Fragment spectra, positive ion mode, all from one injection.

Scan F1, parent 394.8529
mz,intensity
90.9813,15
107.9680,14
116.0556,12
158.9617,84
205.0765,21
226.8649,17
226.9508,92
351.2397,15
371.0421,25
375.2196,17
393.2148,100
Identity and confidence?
Reads as inorganic or metal-containing ion. Confidence 0.80. Elutes at 9.7 min.

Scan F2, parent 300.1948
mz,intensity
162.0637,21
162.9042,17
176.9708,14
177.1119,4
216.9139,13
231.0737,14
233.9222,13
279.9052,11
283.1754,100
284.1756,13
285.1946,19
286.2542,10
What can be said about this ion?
Ion formula probably C19H26NO2+. A better scan would help confirm this. Much of the strong signal is not assigned to this ion. Elutes at 9.8 min.

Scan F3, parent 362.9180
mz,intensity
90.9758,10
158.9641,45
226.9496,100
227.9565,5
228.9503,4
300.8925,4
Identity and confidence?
Reads as inorganic or metal-containing ion. Confidence 0.80. Elutes at 9.9 min.

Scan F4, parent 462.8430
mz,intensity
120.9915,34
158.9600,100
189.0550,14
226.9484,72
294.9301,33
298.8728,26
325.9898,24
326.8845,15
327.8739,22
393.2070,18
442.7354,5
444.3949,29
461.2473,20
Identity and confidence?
Reads as inorganic or metal-containing ion. A better scan would help confirm this. Confidence 0.75. Elutes at 9.9 min.

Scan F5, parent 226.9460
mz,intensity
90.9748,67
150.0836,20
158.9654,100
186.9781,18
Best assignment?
Reads as inorganic or metal-containing ion. Confidence 0.80. Elutes at 9.7 min.

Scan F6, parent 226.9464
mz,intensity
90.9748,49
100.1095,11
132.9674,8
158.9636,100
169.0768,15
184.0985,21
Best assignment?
Reads as inorganic or metal-containing ion. A better scan would help confirm this. Confidence 0.77. Elutes at 9.7 min.

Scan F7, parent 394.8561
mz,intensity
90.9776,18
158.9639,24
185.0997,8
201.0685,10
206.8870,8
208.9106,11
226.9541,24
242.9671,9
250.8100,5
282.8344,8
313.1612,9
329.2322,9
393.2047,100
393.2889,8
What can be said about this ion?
Reads as inorganic or metal-containing ion. Confidence 0.80. Elutes at 9.7 min.

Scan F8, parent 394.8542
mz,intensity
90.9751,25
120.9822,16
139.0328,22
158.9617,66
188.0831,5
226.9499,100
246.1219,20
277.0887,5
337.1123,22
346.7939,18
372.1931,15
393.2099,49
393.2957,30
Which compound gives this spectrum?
Reads as inorganic or metal-containing ion. A better scan would help confirm this. Confidence 0.78. Elutes at 9.7 min.

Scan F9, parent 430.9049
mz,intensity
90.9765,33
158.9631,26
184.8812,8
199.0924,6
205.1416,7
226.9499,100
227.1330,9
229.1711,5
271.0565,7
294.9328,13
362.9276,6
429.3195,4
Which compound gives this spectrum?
Reads as inorganic or metal-containing ion. Confidence 0.80. Elutes at 9.9 min.

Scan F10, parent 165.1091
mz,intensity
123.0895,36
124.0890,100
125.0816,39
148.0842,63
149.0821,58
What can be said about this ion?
Ion formula probably C6H14N4Na+. A better scan would help confirm this. Elutes at 9.9 min.

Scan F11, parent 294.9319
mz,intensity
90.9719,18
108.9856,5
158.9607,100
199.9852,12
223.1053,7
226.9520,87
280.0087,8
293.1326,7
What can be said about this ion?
Reads as inorganic or metal-containing ion. Confidence 0.80. Elutes at 9.9 min.

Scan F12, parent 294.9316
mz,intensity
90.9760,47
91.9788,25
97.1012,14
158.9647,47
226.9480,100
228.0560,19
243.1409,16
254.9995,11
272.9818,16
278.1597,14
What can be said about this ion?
Reads as inorganic or metal-containing ion. Confidence 0.80. Elutes at 9.8 min.

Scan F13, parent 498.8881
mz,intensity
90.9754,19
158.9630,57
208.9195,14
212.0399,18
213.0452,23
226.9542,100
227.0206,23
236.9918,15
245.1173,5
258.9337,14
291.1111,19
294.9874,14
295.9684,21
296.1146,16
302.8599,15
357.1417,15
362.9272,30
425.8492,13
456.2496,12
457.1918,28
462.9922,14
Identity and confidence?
Reads as inorganic or metal-containing ion. A better scan would help confirm this. Confidence 0.63. Elutes at 9.9 min.

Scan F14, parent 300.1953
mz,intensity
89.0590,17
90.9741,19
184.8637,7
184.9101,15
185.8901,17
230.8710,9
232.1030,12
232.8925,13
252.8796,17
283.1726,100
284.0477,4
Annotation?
Ion formula probably C19H26NO2+. Confidence 0.66. Elutes at 9.9 min.
Assigned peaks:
- 283.1726 C19H23O2+ loss of NH3

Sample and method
Mass spectrometer: maXis
Preparation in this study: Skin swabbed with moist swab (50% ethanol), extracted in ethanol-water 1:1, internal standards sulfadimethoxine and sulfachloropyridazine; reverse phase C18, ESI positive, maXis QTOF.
Sample: method: C18 reverse phase, ESI positive, maXis; run type: pooled QC
Study: Shiseido skin samples
Accession: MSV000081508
